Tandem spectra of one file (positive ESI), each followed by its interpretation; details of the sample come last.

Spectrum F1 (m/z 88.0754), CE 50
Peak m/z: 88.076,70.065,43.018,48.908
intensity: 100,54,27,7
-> C4H10NO+; most likely C4H9NO as [M+H]+. No structure assigned. Retention time: 907 s.
Peak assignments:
m/z 43.018 C2H3O+ loss of C2H7N
m/z 70.065 C4H8N+ loss of H2O
m/z 88.076 C4H10NO+ precursor
Chance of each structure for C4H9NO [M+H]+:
3-aminobut-3-en-2-ol, C=C(N)C(C)O (9%)
2-(1-Aziridinyl)ethanol, OCCN1CC1 (5%)
(1-methylaziridin-2-yl)methanol, CN1CC1CO (3%)
other (83%)

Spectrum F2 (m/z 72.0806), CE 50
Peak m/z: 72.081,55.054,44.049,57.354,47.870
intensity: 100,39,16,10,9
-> C4H10N+; most likely C4H9N as [M+H]+. No structure assigned. Retention time: 907 s.
Peak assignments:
m/z 44.049 C2H6N+ loss of C2H4
m/z 55.054 C4H7+ loss of NH3
m/z 72.081 C4H10N+ precursor
Chance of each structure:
Pyrrolidine, C1CCNC1 as [M+H]+ (22%)
1-aminobutan-2-ol, CCC(O)CN as [M+H-H2O]+ (3%)
other (75%)

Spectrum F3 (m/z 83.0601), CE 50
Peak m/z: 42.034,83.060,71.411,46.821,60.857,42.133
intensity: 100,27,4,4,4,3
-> The ion is C4H7N2+. This scan alone may not settle the call. Retention time: 907 s.
Peak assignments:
m/z 42.034 C2H4N+ loss of C2H3N
m/z 83.060 C4H7N2+ precursor

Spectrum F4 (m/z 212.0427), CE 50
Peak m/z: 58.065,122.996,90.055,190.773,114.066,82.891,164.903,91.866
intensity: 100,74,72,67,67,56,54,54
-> Tentatively Phosphocreatine, CN(CC(=O)O)C(=N)NP(=O)(O)O (C4H10N3O5P, [M+H]+). Class: Carboxylic acids and derivatives. Retention time: 907 s.
Peak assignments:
m/z 58.065 C3H8N+
m/z 90.055 C3H8NO2+
m/z 114.066 C4H8N3O+ loss of H3PO4
Chance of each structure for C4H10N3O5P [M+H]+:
Phosphocreatine, CN(CC(=O)O)C(=N)NP(=O)(O)O (69%)
other (31%)

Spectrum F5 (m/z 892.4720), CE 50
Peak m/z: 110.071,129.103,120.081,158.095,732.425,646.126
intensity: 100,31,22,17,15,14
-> No confident formula. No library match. Retention time: 908 s.

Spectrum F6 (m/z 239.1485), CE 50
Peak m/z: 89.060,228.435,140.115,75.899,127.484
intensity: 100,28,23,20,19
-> Tentatively pentaethylene glycol, OCCOCCOCCOCCOCCO (C10H22O6, [M+H]+). Retention time: 908 s.
Peak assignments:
m/z 89.060 C4H9O2+
Chance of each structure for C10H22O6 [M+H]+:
pentaethylene glycol, OCCOCCOCCOCCOCCO (52%)
other (48%)

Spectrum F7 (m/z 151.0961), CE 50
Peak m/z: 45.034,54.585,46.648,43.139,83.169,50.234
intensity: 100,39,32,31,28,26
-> The ion is C6H15O4+. This scan alone may not settle the call. Some main peaks are unassigned, so the spectrum may be mixed. Retention time: 908 s.

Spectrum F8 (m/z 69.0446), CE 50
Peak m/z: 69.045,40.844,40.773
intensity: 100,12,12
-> The ion is C3H5N2+. May be an in-source fragment. Retention time: 909 s.

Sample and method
Organism or sample type: Homo sapiens (uninfected)
Mass spectrometer: Thermo Orbitrap Exploris 240
Health: uninfected
Dose: 41 µM
Material: red blood cells
Time: 8 h
Sample: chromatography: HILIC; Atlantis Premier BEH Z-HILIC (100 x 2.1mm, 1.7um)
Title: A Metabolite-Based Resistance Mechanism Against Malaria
